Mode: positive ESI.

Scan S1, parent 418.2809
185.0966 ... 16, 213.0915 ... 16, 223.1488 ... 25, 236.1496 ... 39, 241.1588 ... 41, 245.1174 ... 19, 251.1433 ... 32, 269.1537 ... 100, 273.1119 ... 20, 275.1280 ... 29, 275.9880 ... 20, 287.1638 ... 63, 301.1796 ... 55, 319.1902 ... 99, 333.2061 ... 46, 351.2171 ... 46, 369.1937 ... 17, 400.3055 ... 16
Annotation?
Formula candidates: C21H40NO7+ (57% of fragment height). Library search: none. tR 9.4 min.

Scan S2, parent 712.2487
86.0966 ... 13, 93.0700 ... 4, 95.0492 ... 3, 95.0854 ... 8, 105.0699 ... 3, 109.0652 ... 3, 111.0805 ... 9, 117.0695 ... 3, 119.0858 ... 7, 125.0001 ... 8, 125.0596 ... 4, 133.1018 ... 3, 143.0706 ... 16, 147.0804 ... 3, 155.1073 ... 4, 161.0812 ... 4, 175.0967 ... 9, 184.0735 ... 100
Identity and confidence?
Low-mass fragments fit 143.0706 C7H11O3+, 119.0858 C9H11+, 111.0805 C7H11O+, 95.0854 C7H11+, 86.0966 C5H12N+. Formula: undetermined. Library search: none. tR 9.4 min.

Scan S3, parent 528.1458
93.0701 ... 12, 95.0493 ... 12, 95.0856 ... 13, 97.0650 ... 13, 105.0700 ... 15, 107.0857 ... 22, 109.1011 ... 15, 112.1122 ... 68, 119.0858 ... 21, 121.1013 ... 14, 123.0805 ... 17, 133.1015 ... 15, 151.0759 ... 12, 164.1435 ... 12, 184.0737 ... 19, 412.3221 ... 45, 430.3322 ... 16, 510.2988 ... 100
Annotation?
Low-mass fragments fit 164.1435 C11H18N+, 151.0759 C9H11O2+, 133.1015 C10H13+, 123.0805 C8H11O+, 121.1013 C9H13+, 119.0858 C9H11+, 112.1122 C7H14N+, 109.1011 C8H13+, 107.0857 C8H11+, 105.0700 C8H9+, 97.0650 C6H9O+, 95.0856 C7H11+, 95.0493 C6H7O+, 93.0701 C7H9+. Formula: undetermined. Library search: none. tR 9.5 min.

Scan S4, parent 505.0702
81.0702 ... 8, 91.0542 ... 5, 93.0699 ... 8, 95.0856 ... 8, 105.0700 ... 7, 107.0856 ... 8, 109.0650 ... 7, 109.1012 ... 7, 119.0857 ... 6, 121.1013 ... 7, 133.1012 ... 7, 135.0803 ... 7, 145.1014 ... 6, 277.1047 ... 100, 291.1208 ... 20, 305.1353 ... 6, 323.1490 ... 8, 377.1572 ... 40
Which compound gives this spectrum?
Low-mass fragments fit 145.1014 C11H13+, 135.0803 C9H11O+, 133.1012 C10H13+, 121.1013 C9H13+, 119.0857 C9H11+, 109.1012 C8H13+, 109.0650 C7H9O+, 107.0856 C8H11+, 105.0700 C8H9+, 95.0856 C7H11+, 93.0699 C7H9+, 91.0542 C7H7+, 81.0702 C6H9+. Formula: undetermined. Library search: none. tR 9.6 min.

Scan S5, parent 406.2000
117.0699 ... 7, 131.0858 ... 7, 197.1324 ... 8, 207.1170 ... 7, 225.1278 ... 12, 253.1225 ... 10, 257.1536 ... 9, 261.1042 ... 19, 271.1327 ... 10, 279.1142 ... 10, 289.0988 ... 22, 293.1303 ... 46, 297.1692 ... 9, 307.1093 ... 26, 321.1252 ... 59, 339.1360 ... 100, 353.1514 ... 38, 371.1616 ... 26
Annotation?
Best ion formula, uncertain: C19H33ClNO6+. tR 9.6 min.
Peak formulas, by exact mass: 371.1616 C19H28ClO5+ (loss of H2O + NH3); 353.1514 C19H26ClO4+ (loss of 2 H2O + NH3); 339.1360 C18H24ClO4+ (loss of CH9NO2); 321.1252 C18H22ClO3+ (loss of CH11NO3); 307.1093 C17H20ClO3+ (loss of C2H13NO3); 297.1692 C16H25O5+ (loss of C3H8ClNO); 293.1303 C17H22ClO2+ (loss of C2H11NO4); 289.0988 C17H18ClO2+ (loss of C2H15NO4); 279.1142 C16H20ClO2+ (loss of C3H13NO4); 261.1042 C16H18ClO+ (loss of C3H15NO5); 257.1536 C17H21O2+ (loss of C2H12ClNO4); 225.1278 C16H17O+ (loss of C3H16ClNO5); 207.1170 C16H15+ (loss of C3H18ClNO6); 197.1324 C15H17+; 131.0858 C10H11+; 117.0699 C9H9+

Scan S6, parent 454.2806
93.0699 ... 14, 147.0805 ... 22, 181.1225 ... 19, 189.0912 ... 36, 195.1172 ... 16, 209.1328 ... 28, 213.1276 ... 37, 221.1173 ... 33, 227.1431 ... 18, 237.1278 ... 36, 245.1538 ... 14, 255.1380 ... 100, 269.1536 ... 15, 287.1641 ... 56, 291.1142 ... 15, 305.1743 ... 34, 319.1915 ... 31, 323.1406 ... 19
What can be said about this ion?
Best ion formula, uncertain: C24H40NO7+. tR 9.6 min.
Peak formulas, by exact mass: 319.1915 C19H27O4+ (loss of C5H13NO3); 305.1743 C18H25O4+ (loss of C6H15NO3); 245.1538 C16H21O2+; 237.1278 C17H17O+; 227.1431 C16H19O+; 221.1173 C13H17O3+; 213.1276 C15H17O+; 209.1328 C16H17+; 195.1172 C15H15+; 189.0912 C12H13O2+; 181.1225 C11H17O2+; 147.0805 C10H11O+; 93.0699 C7H9+

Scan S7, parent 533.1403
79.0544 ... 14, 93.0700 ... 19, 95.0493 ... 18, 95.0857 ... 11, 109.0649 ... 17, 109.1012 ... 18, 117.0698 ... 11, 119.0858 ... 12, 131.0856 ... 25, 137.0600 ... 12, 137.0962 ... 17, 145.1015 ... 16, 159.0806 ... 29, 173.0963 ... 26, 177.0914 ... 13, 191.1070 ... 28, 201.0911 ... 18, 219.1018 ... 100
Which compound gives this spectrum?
Low-mass fragments fit 145.1015 C11H13+, 137.0962 C9H13O+, 137.0600 C8H9O2+, 131.0856 C10H11+, 119.0858 C9H11+, 117.0698 C9H9+, 109.1012 C8H13+, 109.0649 C7H9O+, 95.0857 C7H11+, 95.0493 C6H7O+, 93.0700 C7H9+, 79.0544 C6H7+. Formula candidates: C24H25N2O12+ (100% of fragment height). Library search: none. tR 9.7 min.

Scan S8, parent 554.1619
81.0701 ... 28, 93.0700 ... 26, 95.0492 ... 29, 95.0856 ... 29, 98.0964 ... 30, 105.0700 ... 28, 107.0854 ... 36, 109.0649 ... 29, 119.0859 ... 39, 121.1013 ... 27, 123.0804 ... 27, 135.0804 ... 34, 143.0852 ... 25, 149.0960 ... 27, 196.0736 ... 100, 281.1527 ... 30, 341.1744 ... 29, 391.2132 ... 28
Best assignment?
Low-mass fragments fit 149.0960 C10H13O+, 143.0852 C11H11+, 135.0804 C9H11O+, 123.0804 C8H11O+, 121.1013 C9H13+, 119.0859 C9H11+, 109.0649 C7H9O+, 107.0854 C8H11+, 105.0700 C8H9+, 98.0964 C6H12N+, 95.0856 C7H11+, 95.0492 C6H7O+, 93.0700 C7H9+, 81.0701 C6H9+. Formula candidates: C23H28N3O13+ (95% of fragment height). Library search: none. tR 9.7 min.

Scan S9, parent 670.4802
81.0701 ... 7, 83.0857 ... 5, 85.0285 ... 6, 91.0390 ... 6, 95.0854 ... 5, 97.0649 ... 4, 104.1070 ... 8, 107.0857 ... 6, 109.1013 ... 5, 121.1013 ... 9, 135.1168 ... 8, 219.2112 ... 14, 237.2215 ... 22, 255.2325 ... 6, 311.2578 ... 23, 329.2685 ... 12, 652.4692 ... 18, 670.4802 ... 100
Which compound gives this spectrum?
Mass differences fit H2O to 652.4692. Formula candidates: C37H69NO7P+ (100% of fragment height); C39H64N3O6+ (100% of fragment height). If right, neutral C37H68NO7P, [M+H]+. Assuming C37H69NO7P+: main product ions: 652.4692 C37H67NO6P+, 329.2685 C19H37O4+, 311.2578 C19H35O3+, 255.2325 C16H31O2+, 237.2215 C16H29O+, 219.2112 C16H27+, 135.1168 C10H15+, 121.1013 C9H13+, 109.1013 C8H13+, 107.0857 C8H11+, 104.1070 C5H14NO+, 97.0649 C6H9O+, 95.0854 C7H11+, 91.0390 C3H7O3+, 85.0285 C4H5O2+, 83.0857 C6H11+, 81.0701 C6H9+. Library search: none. tR 9.7 min.

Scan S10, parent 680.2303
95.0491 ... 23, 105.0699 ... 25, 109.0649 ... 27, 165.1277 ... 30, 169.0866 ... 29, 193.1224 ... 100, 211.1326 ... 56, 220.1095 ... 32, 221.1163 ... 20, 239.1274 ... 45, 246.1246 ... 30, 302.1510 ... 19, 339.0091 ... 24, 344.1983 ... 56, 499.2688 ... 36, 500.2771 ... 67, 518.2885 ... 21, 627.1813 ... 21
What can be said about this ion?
Low-mass fragments fit 169.0866 C9H13O3+, 165.1277 C11H17O+, 109.0649 C7H9O+, 105.0699 C8H9+, 95.0491 C6H7O+. Formula candidates: C30H38N3O15+ (96% of fragment height). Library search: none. tR 9.8 min.

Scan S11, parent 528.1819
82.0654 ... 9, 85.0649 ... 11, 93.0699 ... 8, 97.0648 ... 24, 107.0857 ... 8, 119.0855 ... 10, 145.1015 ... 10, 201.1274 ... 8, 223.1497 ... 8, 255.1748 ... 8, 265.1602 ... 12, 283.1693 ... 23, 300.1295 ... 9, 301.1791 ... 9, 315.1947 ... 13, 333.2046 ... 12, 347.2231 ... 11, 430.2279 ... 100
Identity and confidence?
Low-mass fragments fit 145.1015 C11H13+, 119.0855 C9H11+, 107.0857 C8H11+, 97.0648 C6H9O+, 93.0699 C7H9+, 85.0649 C5H9O+, 82.0654 C5H8N+. Formula: undetermined. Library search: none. tR 9.8 min.

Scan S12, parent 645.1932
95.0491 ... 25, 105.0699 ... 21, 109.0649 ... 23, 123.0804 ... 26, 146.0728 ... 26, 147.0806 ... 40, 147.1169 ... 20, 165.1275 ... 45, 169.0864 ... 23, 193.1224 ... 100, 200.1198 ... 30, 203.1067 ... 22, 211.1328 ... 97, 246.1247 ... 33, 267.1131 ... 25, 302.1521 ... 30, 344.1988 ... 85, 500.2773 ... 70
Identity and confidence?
Low-mass fragments fit 169.0864 C9H13O3+, 165.1275 C11H17O+, 147.1169 C11H15+, 123.0804 C8H11O+, 109.0649 C7H9O+, 105.0699 C8H9+, 95.0491 C6H7O+. Formula candidates: C30H33N2O14+ (93% of fragment height). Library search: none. tR 9.8 min.

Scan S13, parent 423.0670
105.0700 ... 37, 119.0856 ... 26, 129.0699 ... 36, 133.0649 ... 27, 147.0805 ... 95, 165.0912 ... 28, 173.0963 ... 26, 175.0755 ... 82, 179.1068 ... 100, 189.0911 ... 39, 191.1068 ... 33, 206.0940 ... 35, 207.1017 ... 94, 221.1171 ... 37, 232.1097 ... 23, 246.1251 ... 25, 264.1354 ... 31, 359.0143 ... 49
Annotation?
Low-mass fragments fit 129.0699 C10H9+, 119.0856 C9H11+, 105.0700 C8H9+. Formula candidates: C17H20BrN4O4+ (100% of fragment height). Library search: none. tR 9.9 min.

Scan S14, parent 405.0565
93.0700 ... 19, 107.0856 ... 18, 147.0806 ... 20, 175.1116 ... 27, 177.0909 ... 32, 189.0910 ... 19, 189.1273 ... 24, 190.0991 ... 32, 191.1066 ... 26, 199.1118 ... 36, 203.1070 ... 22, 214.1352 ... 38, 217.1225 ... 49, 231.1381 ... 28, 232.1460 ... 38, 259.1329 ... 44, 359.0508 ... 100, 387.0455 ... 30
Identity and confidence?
Mass differences fit H2O to 387.0455, CH2O2 to 359.0508. Low-mass fragments fit 107.0856 C8H11+, 93.0700 C7H9+. Formula: undetermined. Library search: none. tR 9.9 min.

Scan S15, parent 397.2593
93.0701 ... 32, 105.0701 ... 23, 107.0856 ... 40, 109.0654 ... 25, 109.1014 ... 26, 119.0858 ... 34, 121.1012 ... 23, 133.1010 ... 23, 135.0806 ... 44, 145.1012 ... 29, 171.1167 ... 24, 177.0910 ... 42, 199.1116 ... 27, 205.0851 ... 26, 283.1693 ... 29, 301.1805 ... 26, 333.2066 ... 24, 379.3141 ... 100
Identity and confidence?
Low-mass fragments fit 171.1167 C13H15+, 145.1012 C11H13+, 135.0806 C9H11O+, 133.1010 C10H13+, 121.1012 C9H13+, 119.0858 C9H11+, 109.1014 C8H13+, 109.0654 C7H9O+, 107.0856 C8H11+, 105.0701 C8H9+, 93.0701 C7H9+. Formula: undetermined. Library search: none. tR 9.9 min.

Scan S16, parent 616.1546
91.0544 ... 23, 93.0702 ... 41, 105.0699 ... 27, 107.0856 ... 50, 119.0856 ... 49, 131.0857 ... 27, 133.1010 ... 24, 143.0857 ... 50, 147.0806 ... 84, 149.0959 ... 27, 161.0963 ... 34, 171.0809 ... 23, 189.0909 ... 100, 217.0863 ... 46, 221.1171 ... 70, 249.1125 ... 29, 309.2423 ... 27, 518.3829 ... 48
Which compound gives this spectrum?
Low-mass fragments fit 149.0959 C10H13O+, 143.0857 C11H11+, 133.1010 C10H13+, 131.0857 C10H11+, 119.0856 C9H11+, 107.0856 C8H11+, 105.0699 C8H9+, 93.0702 C7H9+, 91.0544 C7H7+. Often a marker: 91.0544 (benzyl or tropylium); isomers are possible. Formula: undetermined. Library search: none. tR 10.0 min.

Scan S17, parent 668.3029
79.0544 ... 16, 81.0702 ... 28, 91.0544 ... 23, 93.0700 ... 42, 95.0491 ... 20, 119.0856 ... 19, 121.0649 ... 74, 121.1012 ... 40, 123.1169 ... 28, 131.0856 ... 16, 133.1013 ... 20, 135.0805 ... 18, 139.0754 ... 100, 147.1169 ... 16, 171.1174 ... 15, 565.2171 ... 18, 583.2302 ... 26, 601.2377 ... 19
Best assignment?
Low-mass fragments fit 171.1174 C13H15+, 147.1169 C11H15+, 135.0805 C9H11O+, 133.1013 C10H13+, 131.0856 C10H11+, 123.1169 C9H15+, 121.1012 C9H13+, 121.0649 C8H9O+, 119.0856 C9H11+, 95.0491 C6H7O+, 93.0700 C7H9+, 91.0544 C7H7+, 81.0702 C6H9+, 79.0544 C6H7+. Often a marker: 91.0544 (benzyl or tropylium); isomers are possible. Formula: undetermined. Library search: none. tR 10.1 min.

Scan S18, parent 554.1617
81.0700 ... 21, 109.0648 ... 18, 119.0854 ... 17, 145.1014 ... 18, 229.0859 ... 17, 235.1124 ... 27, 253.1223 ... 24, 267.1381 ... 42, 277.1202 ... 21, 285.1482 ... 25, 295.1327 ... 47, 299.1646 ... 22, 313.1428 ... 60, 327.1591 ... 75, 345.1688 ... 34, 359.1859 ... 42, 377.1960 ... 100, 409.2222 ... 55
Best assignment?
Low-mass fragments fit 145.1014 C11H13+, 119.0854 C9H11+, 109.0648 C7H9O+, 81.0700 C6H9+. Formula candidates: C23H28N3O13+ (93% of fragment height). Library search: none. tR 10.2 min.

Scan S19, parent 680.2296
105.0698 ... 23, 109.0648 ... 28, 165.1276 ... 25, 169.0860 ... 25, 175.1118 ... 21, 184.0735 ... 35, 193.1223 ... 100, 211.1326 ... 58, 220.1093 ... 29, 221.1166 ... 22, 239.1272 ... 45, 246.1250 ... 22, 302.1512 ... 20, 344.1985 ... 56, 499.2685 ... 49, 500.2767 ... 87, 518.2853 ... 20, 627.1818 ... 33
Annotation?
Low-mass fragments fit 165.1276 C11H17O+, 109.0648 C7H9O+, 105.0698 C8H9+. Formula candidates: C30H38N3O15+ (96% of fragment height). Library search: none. tR 10.2 min.

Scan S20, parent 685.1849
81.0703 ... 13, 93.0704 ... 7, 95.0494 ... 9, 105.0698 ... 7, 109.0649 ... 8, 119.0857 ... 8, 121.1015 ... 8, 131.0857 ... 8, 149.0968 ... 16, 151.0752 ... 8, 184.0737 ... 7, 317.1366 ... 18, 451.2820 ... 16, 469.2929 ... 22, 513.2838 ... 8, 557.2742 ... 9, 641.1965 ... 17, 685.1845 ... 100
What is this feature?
Low-mass fragments fit 131.0857 C10H11+, 121.1015 C9H13+, 119.0857 C9H11+, 109.0649 C7H9O+, 105.0698 C8H9+, 95.0494 C6H7O+, 93.0704 C7H9+, 81.0703 C6H9+. Formula: undetermined. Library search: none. tR 10.3 min.

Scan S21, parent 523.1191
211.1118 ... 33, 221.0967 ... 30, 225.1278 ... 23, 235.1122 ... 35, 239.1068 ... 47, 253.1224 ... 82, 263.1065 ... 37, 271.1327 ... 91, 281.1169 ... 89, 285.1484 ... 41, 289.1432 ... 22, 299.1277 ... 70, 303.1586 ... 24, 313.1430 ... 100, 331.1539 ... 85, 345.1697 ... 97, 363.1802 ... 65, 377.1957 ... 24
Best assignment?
Formula: undetermined. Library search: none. tR 10.3 min.

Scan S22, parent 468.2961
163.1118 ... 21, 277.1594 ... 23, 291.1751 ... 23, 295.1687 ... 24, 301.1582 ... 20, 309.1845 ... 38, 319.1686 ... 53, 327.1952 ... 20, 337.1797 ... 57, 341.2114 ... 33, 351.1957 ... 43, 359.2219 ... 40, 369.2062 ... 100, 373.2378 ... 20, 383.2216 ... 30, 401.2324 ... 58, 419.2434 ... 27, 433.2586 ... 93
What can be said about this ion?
Best ion formula, uncertain: C25H42NO7+. tR 10.4 min.
Peak formulas, by exact mass: 433.2586 C25H37O6+ (loss of H2O + NH3); 419.2434 C24H35O6+ (loss of CH7NO); 401.2324 C24H33O5+ (loss of CH9NO2); 383.2216 C24H31O4+ (loss of CH11NO3); 373.2378 C23H33O4+ (loss of C2H9NO3); 369.2062 C23H29O4+ (loss of C2H13NO3); 359.2219 C22H31O4+ (loss of C3H11NO3); 351.1957 C23H27O3+ (loss of C2H15NO4); 341.2114 C22H29O3+ (loss of C3H13NO4); 337.1797 C22H25O3+ (loss of C3H17NO4); 163.1118 C11H15O+

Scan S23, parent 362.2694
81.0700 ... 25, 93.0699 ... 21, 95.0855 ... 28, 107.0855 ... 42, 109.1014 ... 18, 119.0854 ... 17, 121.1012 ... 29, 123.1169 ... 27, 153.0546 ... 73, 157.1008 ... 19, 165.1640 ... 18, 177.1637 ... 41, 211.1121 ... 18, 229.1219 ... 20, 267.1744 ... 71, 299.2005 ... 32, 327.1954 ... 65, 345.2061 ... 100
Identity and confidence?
Best ion formula, uncertain: C22H36NO3+. tR 10.5 min.
Peak formulas, by exact mass: 299.2005 C20H27O2+ (loss of C2H9NO); 267.1744 C19H23O+ (loss of C3H13NO2); 177.1637 C13H21+ (loss of C9H15NO3); 165.1640 C12H21+ (loss of C10H15NO3); 157.1008 C12H13+; 153.0546 C8H9O3+; 123.1169 C9H15+; 121.1012 C9H13+; 119.0854 C9H11+; 109.1014 C8H13+; 107.0855 C8H11+; 95.0855 C7H11+; 93.0699 C7H9+; 81.0700 C6H9+

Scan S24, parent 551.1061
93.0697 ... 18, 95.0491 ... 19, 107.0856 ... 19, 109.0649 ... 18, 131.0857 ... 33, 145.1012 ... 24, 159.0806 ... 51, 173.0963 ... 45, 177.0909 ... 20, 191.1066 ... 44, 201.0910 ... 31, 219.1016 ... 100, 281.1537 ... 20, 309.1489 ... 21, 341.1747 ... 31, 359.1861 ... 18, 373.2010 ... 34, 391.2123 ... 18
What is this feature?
Low-mass fragments fit 145.1012 C11H13+, 131.0857 C10H11+, 109.0649 C7H9O+, 107.0856 C8H11+, 95.0491 C6H7O+, 93.0697 C7H9+. Formula: undetermined. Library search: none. tR 10.5 min.

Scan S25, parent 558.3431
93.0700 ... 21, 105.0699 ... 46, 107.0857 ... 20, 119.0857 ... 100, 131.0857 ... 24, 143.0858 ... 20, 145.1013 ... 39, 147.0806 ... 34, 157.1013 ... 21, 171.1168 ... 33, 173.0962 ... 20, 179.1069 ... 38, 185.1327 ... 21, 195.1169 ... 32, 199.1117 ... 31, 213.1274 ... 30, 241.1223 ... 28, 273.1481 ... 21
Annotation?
Ion C32H48NO7+, likely [M+NH4]+ of C32H44O7; structure open. tR 10.5 min.
Peak formulas, by exact mass: 273.1481 C17H21O3+; 241.1223 C16H17O2+; 213.1274 C15H17O+; 199.1117 C14H15O+; 195.1169 C15H15+; 185.1327 C14H17+; 179.1069 C11H15O2+; 173.0962 C12H13O+; 171.1168 C13H15+; 157.1013 C12H13+; 147.0806 C10H11O+; 145.1013 C11H13+; 143.0858 C11H11+; 131.0857 C10H11+; 119.0857 C9H11+; 107.0857 C8H11+; 105.0699 C8H9+; 93.0700 C7H9+

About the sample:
Source given for the study: environmental samples
Instrument: Q Exactive
Preparation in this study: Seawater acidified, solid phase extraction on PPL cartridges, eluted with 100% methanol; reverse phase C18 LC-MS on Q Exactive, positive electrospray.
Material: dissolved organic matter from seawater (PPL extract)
Extract: solid phase extraction (PPL), methanol
Method: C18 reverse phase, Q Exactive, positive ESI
Data set: Lab ETNP 2017 and 2018
MassIVE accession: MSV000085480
